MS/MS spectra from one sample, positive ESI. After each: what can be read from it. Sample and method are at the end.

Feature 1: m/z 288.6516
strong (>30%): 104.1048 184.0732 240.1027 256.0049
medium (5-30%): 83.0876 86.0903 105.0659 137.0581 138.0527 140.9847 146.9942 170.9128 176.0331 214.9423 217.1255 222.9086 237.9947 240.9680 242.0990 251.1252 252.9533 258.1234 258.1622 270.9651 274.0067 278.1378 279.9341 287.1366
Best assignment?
No confident formula. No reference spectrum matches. Eluted at 435 s.

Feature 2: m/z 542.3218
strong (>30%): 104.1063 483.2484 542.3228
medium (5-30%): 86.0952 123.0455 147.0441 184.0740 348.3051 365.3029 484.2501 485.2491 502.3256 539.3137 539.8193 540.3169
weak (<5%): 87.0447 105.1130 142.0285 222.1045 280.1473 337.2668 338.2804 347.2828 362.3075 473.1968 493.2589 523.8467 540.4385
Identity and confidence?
Probably LPC 20:5, C28H48NO7P, as [M+H]+. Eluted at 436 s.
Annotated peaks: 86.0952 C5H12N+; 87.0447 C4H7O2+; 104.1063 C5H14NO+; 147.0441 C9H7O2+; 184.0740 C12H10NO+; 338.2804 C17H41NO3P+; 365.3029 C23H41O3+; 483.2484 C25H40O7P+ loss of C3H9N; 542.3228 C28H49NO7P+ precursor

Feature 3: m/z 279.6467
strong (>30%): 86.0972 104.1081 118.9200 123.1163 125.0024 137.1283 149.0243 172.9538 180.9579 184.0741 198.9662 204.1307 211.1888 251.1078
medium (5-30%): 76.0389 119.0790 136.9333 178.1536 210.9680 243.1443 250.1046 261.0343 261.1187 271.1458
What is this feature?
By mass alone: 76.0389 C2H6NO2+. No confident formula. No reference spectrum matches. Eluted at 436 s.

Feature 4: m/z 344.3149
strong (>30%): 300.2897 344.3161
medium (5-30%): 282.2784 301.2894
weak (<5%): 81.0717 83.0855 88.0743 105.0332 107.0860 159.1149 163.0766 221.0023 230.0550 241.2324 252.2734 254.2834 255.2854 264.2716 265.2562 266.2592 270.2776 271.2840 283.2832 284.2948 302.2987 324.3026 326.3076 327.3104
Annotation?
The ion is C20H42NO3+. This scan alone may not settle the call. Eluted at 440 s.

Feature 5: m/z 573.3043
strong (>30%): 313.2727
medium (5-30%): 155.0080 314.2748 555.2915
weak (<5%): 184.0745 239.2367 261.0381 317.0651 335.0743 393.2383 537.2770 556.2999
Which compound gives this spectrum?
A weak lead: LPI 16:0, C25H49O12P, [M+H]+. This scan alone may not settle the call. Eluted at 442 s.
Annotated peaks: 313.2727 C19H37O3+; 555.2915 C25H48O11P+ loss of H2O

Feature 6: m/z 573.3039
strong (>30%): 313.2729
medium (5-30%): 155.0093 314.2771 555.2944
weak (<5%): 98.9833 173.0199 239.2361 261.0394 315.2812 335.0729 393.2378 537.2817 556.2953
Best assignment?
Probably LPI 16:0, C25H49O12P, as [M+H]+. Eluted at 442 s.
Annotated peaks: 155.0093 C3H8O5P+; 313.2729 C19H37O3+; 393.2378 C19H38O6P+

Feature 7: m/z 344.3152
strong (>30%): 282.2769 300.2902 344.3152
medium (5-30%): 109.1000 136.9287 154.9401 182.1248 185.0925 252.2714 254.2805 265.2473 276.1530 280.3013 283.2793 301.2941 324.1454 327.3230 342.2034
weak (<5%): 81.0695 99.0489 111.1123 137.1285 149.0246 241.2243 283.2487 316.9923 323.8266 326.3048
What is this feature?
The ion is C20H42NO3+. Eluted at 443 s.

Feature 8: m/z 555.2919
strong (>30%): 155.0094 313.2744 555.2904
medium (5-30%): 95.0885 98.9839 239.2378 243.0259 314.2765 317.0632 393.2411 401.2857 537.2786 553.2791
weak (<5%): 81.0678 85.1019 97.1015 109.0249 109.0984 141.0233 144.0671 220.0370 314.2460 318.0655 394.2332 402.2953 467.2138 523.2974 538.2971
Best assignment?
Ion formula probably C25H48O11P+. This ion alone may not settle the call. Eluted at 443 s.

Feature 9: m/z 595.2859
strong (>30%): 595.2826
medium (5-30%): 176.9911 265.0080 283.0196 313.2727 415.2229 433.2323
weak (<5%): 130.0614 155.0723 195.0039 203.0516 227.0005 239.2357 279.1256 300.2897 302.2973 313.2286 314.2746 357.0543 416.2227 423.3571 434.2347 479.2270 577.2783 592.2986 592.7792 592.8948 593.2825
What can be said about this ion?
Probably LPI 16:0, C25H49O12P, as [M+Na]+. Eluted at 445 s.
Annotated peaks: 176.9911 C3H7NaO5P+; 203.0516 C6H12NaO6+; 239.2357 C16H31O+; 265.0080 C6H11NaO8P+; 313.2727 C19H37O3+; 357.0543 C9H19NaO11P+; 595.2826 C25H49NaO12P+ precursor

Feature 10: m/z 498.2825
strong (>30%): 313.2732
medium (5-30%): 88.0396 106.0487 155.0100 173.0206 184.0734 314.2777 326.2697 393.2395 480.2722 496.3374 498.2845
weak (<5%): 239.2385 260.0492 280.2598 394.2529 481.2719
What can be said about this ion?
A weak lead: LPS 16:0, C22H44NO9P, [M+H]+. Eluted at 445 s.
Annotated peaks: 88.0396 C3H6NO2+; 106.0487 C3H8NO3+; 155.0100 C3H8O5P+; 173.0206 C3H10O6P+; 184.0734 C5H15NO4P+; 313.2732 C19H37O3+; 393.2395 C19H38O6P+; 498.2845 C22H45NO9P+ precursor

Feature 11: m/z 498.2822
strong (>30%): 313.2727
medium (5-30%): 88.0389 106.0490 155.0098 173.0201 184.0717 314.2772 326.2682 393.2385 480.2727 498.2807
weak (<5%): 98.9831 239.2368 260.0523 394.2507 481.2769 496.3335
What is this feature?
Probably LPS 16:0, C22H44NO9P, as [M+H]+. Eluted at 445 s.
Annotated peaks: 88.0389 C3H6NO2+; 106.0490 C3H8NO3+; 155.0098 C3H8O5P+; 173.0201 C3H10O6P+; 184.0717 C5H15NO4P+; 239.2368 C16H31O+; 260.0523 C6H15NO8P+; 313.2727 C19H37O3+; 326.2682 C19H36NO3+; 393.2385 C19H38O6P+; 498.2807 C22H45NO9P+ precursor

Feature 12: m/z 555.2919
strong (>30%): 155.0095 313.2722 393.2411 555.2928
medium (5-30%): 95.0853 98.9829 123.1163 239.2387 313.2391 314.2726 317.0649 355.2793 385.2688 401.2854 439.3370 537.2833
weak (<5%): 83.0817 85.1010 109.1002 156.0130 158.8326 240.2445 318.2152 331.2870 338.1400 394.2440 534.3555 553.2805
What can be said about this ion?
Ion formula probably C25H48O11P+. This ion alone may not settle the call. Eluted at 446 s.
Annotated peaks: 95.0853 C7H11+; 98.9829 H4O4P+; 109.1002 C8H13+; 123.1163 C9H15+; 155.0095 C3H8O5P+; 313.2722 C19H37O3+; 385.2688 C18H42O6P+; 555.2928 C25H48O11P+ precursor

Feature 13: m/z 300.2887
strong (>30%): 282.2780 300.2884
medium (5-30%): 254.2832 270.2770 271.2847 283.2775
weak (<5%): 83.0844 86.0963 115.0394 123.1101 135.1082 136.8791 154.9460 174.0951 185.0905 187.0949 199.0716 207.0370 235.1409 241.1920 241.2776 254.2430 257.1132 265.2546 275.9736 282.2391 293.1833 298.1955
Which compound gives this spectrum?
Ion C18H38NO2+, likely [M+H]+ of C18H37NO2; structure open. Eluted at 447 s.
Annotated peaks: 83.0844 C6H11+; 86.0963 C5H12N+; 254.2832 C17H36N+ loss of CH2O2; 270.2770 C17H36NO+ loss of CH2O; 282.2780 C18H36NO+ loss of H2O; 300.2884 C18H38NO2+ precursor

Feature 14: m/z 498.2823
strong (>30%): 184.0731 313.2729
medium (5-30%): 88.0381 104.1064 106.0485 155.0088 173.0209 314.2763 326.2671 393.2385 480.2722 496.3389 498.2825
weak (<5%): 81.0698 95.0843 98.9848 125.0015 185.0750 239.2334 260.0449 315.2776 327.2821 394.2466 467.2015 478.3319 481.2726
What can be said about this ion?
A weak lead: LPS 16:0, C22H44NO9P, [M+H]+. Eluted at 448 s.
Annotated peaks: 88.0381 C3H6NO2+; 104.1064 C5H14NO+; 106.0485 C3H8NO3+; 155.0088 C3H8O5P+; 173.0209 C3H10O6P+; 184.0731 C5H15NO4P+; 313.2729 C19H37O3+; 326.2671 C19H36NO3+; 393.2385 C19H38O6P+; 498.2825 C22H45NO9P+ precursor

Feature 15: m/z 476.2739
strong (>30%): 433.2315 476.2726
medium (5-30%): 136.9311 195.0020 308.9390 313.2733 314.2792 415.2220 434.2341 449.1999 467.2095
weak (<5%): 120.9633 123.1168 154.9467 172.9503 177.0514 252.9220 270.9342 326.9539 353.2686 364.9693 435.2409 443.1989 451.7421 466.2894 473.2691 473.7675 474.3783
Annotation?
Probably LPE 16:0, C21H44NO7P, as [M+Na]+. Eluted at 448 s.
Annotated peaks: 195.0020 C3H9NaO6P+; 313.2733 C19H37O3+; 433.2315 C19H39NaO7P+ loss of C2H5N; 476.2726 C21H44NNaO7P+ precursor

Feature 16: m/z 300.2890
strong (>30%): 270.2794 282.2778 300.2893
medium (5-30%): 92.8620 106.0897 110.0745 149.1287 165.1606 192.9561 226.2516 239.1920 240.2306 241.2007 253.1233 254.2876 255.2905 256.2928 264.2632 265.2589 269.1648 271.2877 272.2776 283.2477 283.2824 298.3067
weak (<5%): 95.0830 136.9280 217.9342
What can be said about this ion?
Ion C18H38NO2+, likely [M+H]+ of C18H37NO2; structure open. Eluted at 448 s.

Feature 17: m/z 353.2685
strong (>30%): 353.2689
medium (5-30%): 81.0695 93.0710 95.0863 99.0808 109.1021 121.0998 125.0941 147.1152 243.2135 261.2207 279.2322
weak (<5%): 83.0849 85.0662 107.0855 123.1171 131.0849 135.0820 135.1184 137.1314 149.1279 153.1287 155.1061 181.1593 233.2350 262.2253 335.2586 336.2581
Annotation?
The ion is C21H37O4+. This scan alone may not settle the call. Eluted at 449 s.

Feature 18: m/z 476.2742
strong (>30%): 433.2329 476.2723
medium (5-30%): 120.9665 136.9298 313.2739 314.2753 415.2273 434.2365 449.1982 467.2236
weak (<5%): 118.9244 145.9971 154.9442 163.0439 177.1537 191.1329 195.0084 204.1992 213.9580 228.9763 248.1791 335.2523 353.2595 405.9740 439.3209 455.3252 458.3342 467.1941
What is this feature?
The ion is C21H44NNaO7P+. Eluted at 449 s.

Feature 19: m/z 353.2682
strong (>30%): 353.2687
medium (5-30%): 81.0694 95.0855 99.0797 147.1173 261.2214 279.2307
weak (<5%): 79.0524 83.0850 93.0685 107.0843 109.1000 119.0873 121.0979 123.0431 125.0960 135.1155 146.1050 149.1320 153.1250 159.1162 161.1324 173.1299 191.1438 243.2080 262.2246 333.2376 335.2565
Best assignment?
The ion is C21H37O4+. Eluted at 450 s.
Annotated peaks: 81.0694 C6H9+; 83.0850 C6H11+; 93.0685 C7H9+; 95.0855 C7H11+; 99.0797 C6H11O+; 107.0843 C8H11+; 109.1000 C8H13+; 123.0431 C7H7O2+; 125.0960 C8H13O+; 135.1155 C10H15+; 149.1320 C11H17+; 159.1162 C12H15+; 161.1324 C12H17+; 279.2307 C18H31O2+ loss of C3H6O2; 335.2565 C21H35O3+ loss of H2O; 353.2687 C21H37O4+ precursor

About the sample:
Organism or sample type: Mus musculus
Acquired on: maXis
Run details: health: autism spectrum disorder model
Study: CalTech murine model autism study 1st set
